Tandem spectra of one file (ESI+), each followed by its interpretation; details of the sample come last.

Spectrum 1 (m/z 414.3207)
strong (>30%): 118.086 [C5H12NO2+]
medium (5-30%): 414.320 [C23H44NO5+ precursor]
weak (<5%): 119.090
ID: Likely formula C23H43NO5 ([M+H]+, ion C23H44NO5+). RT 251 s.
Chance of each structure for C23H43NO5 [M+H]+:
- 18-[[(1S)-1-carboxybutyl]amino]-18-oxooctadecanoic acid, CCCC(NC(=O)CCCCCCCCCCCCCCCCC(=O)O)C(=O)O: 0.18
- CC(C)C(NC(=O)CCCCCCCCCCCCCCCCC(=O)O)C(=O)O (in silico): 0.05
- none of these: 0.77

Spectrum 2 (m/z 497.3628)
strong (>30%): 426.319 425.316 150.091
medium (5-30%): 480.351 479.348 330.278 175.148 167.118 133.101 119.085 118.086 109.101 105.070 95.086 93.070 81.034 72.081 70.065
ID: Fragments with one fitting formula: 167.118 C9H15N2O+, 133.101 C10H13+, 119.085 C9H11+, 118.086 C5H12NO2+, 109.101 C8H13+, 105.070 C8H9+, 95.086 C7H11+, 93.070 C7H9+, 72.081 C4H10N+, 70.065 C4H8N+. Possible markers: 70.065 (proline immonium). RT 251 s.

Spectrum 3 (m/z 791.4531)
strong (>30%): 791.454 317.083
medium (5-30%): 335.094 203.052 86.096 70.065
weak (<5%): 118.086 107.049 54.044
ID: Fragments with one fitting formula: 118.086 C5H12NO2+, 107.049 C7H7O+, 86.096 C5H12N+, 70.065 C4H8N+. Possible markers: 86.096 (leucine or isoleucine immonium), 70.065 (proline immonium). RT 249 s.

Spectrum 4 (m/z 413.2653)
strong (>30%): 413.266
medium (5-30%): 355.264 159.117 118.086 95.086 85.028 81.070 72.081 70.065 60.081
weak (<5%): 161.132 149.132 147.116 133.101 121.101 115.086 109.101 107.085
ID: Fragments with one fitting formula: 161.132 C12H17+, 159.117 C12H15+, 149.132 C11H17+, 147.116 C11H15+, 133.101 C10H13+, 121.101 C9H13+, 118.086 C5H12NO2+, 115.086 C5H11N2O+, 109.101 C8H13+, 107.085 C8H11+, 95.086 C7H11+, 85.028 C4H5O2+, 81.070 C6H9+, 72.081 C4H10N+, 70.065 C4H8N+, 60.081 C3H10N+. Possible markers: 85.028 (the acylcarnitine marker), 70.065 (proline immonium). RT 246 s.

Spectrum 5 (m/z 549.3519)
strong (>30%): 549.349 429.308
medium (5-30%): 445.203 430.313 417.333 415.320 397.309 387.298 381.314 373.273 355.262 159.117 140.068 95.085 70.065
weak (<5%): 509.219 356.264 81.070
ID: Mass differences fit C6H10O5 to 387.298. Fragments with one fitting formula: 159.117 C12H15+, 95.085 C7H11+, 70.065 C4H8N+. RT 247 s.

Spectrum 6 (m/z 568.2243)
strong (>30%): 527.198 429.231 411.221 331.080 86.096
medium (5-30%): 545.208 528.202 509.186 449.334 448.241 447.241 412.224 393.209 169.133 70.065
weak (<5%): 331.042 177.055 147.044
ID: Fragments with one fitting formula: 86.096 C5H12N+, 70.065 C4H8N+. Possible markers: 86.096 (leucine or isoleucine immonium). RT 248 s.

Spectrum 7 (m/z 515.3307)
strong (>30%): 515.335 [C29H48NaO6+ precursor]
medium (5-30%): 497.327 383.295 [C26H39O2+] 365.285 [C26H37O+] 109.101 [C8H13+] 95.085 [C7H11+] 81.070 [C6H9+]
weak (<5%): 498.325 305.211 [C19H29O3+] 187.148 [C14H19+] 175.149 [C13H19+] 149.096 [C10H13O+] 133.101 [C10H13+] 119.086 [C9H11+] 118.087 107.086 [C8H11+] 93.070 [C7H9+] 91.925
ID: Ion formula probably C29H48NaO6+. A better scan would help confirm this. RT 254 s.

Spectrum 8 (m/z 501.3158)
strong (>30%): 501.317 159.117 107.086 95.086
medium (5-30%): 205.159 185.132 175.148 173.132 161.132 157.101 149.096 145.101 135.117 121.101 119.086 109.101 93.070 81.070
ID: Fragments with one fitting formula: 173.132 C13H17+, 161.132 C12H17+, 159.117 C12H15+, 157.101 C12H13+, 145.101 C11H13+, 135.117 C10H15+, 121.101 C9H13+, 119.086 C9H11+, 109.101 C8H13+, 107.086 C8H11+, 95.086 C7H11+, 93.070 C7H9+, 81.070 C6H9+. Ranked ion formulas (unconfirmed): C25H45N2O8+ (score 0.18, explains 100%). RT 249 s.

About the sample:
Sample origin: Mus musculus
Instrument: Q Exactive
Material: feces
Method: C18 UHPLC, Q Exactive, positive mode
Strain: C57BL/6N
Dataset: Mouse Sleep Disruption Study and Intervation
Tags: Sleep Disruption
